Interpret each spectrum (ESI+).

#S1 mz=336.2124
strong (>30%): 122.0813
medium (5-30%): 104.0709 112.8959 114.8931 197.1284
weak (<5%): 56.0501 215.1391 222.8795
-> By mass alone: 122.0813 C4H12NO3+, 104.0709 C4H10NO2+. Formula candidates: C14H30N3O6+, score 0.34. It comes off at 11.7 min.

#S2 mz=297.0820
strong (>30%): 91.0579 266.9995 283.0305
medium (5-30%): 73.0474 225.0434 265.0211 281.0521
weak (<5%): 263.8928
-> Reads as iron adduct ion (FeC10H25O4S+). It comes off at 11.8 min.

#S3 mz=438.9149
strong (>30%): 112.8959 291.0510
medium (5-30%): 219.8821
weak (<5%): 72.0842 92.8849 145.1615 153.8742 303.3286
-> Reads as inorganic or metal-containing ion. It comes off at 11.9 min.

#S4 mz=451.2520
strong (>30%): 114.8933 237.1209 [C10H18N2NaO3+]
medium (5-30%): 112.8958 175.0156 291.0504 331.1305
weak (<5%): 71.9119 83.0498 [C5H7O+] 116.1443 123.9621 157.9784 165.0317 229.1917 245.1485 291.0128 385.2243 387.1932 395.1019
-> Ion formula probably C20H36N4NaO6+. It comes off at 11.9 min.

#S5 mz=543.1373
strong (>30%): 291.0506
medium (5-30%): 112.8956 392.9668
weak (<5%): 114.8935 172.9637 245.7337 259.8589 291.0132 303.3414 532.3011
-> Formula candidates: C24H28KN2O10+, score 0.17. It comes off at 11.9 min.

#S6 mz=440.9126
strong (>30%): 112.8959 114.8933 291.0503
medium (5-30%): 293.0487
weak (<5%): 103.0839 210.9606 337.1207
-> Reads as inorganic or metal-containing ion. It comes off at 12.1 min.

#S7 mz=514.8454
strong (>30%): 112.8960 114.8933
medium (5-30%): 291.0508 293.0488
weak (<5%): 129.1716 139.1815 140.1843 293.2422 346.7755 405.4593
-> Reads as inorganic or metal-containing ion. It comes off at 12.2 min.

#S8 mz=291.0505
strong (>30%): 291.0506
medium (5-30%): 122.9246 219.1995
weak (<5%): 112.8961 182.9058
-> Reads as inorganic or metal-containing ion. It comes off at 12.3 min.

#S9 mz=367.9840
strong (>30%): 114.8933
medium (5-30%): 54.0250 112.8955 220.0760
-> Reads as inorganic or metal-containing ion. It comes off at 12.3 min.

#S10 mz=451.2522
strong (>30%): 114.8935 237.1206
medium (5-30%): 112.8958 291.0495
weak (<5%): 50.0771 83.0500 [C5H7O+] 122.9250 251.0490 395.1018 403.3750
-> Ion formula probably C20H36N4NaO6+. It comes off at 12.6 min.

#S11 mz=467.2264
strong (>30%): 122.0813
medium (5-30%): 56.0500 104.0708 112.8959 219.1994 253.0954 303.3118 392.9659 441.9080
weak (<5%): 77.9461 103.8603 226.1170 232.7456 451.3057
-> By mass alone: 122.0813 C4H12NO3+, 104.0708 C4H10NO2+, 56.0500 C3H6N+. It comes off at 12.9 min.

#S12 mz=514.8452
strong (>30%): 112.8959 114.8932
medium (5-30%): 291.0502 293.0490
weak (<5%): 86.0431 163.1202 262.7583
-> Reads as inorganic or metal-containing ion. It comes off at 13.0 min.

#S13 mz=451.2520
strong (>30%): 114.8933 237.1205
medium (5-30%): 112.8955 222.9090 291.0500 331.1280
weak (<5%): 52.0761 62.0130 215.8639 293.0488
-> Ion formula probably C20H36N4NaO6+. It comes off at 13.2 min.

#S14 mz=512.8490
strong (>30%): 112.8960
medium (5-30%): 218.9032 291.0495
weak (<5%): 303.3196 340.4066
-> Reads as inorganic or metal-containing ion. It comes off at 13.2 min.

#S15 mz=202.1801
strong (>30%): 62.0607 [C2H8NO+ (C9H16O lost)] 102.0918 [C5H12NO+ (C6H12O lost)] 202.1801 [precursor]
weak (<5%): 57.0706 [C4H9+ (C7H15NO2 lost)] 58.0656 [C3H8N+ (C8H16O2 lost)] 60.0627 68.9701 85.0651 [C5H9O+ (C6H15NO lost)] 142.0270
-> [M+H]+ of C11H23NO2; a weak lead is 4-Hydroxy-1-(2-hydroxyethyl)-2,2,6,6-tetramethylpiperidine, CC1(C)CC(O)CC(C)(C)N1CCO or something close to it. It comes off at 13.3 min.
Ranked candidates for C11H23NO2 [M+H]+: 4-Hydroxy-1-(2-hydroxyethyl)-2,2,6,6-tetramethylpiperidine, CC1(C)CC(O)CC(C)(C)N1CCO 0.39; 1-(2-hydroxyethyl)-2,2,5,6-tetramethylpiperidin-4-ol, CC1C(O)CC(C)(C)N(CCO)C1C 0.04; 1-(2-hydroxyethyl)-2,2,5,5-tetramethylpiperidin-4-ol, CC1(C)CN(CCO)C(C)(C)CC1O 0.04; something else 0.53

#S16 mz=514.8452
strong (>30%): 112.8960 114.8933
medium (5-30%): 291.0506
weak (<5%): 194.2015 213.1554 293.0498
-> Reads as inorganic or metal-containing ion. It comes off at 13.5 min.

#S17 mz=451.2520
strong (>30%): 114.8933 237.1210 [C10H18N2NaO3+]
medium (5-30%): 112.8961 291.0500 331.1295
weak (<5%): 176.0695 279.1945 379.3793 407.0451 447.9742
-> Ion formula probably C20H36N4NaO6+. It comes off at 13.7 min.

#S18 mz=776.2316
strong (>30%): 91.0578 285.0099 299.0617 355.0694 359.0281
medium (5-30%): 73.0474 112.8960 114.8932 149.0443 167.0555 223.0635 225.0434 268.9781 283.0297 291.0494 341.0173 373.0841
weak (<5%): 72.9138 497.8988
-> Reads as siloxane background ion. It comes off at 13.8 min.

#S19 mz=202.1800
strong (>30%): 102.0916 [C5H12NO+ (C6H12O lost)] 202.1800 [precursor]
medium (5-30%): 62.0607 [C2H8NO+ (C9H16O lost)] 85.0651 [C5H9O+ (C6H15NO lost)]
weak (<5%): 51.9116
-> [M+H]+ of C11H23NO2; a weak lead is 4-Hydroxy-1-(2-hydroxyethyl)-2,2,6,6-tetramethylpiperidine, CC1(C)CC(O)CC(C)(C)N1CCO or something close to it. It comes off at 13.9 min.
Ranked candidates for C11H23NO2 [M+H]+: 4-Hydroxy-1-(2-hydroxyethyl)-2,2,6,6-tetramethylpiperidine, CC1(C)CC(O)CC(C)(C)N1CCO 0.39; 1-(2-hydroxyethyl)-2,2,5,6-tetramethylpiperidin-4-ol, CC1C(O)CC(C)(C)N(CCO)C1C 0.04; 1-(2-hydroxyethyl)-2,2,5,5-tetramethylpiperidin-4-ol, CC1(C)CN(CCO)C(C)(C)CC1O 0.04; something else 0.53

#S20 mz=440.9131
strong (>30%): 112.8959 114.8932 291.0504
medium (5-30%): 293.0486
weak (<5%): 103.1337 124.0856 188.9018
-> Reads as inorganic or metal-containing ion. It comes off at 13.9 min.

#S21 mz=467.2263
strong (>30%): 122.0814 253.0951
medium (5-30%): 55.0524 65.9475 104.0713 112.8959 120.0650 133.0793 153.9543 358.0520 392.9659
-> By mass alone: 122.0814 C4H12NO3+, 104.0713 C4H10NO2+. It comes off at 14.0 min.

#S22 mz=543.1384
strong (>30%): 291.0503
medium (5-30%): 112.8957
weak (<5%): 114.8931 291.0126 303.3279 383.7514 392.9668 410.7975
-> Formula candidates: C25H29NaO10P+, score 0.23. It comes off at 14.3 min.

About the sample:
MS platform: Q Exactive HF
Run type: blank
Project: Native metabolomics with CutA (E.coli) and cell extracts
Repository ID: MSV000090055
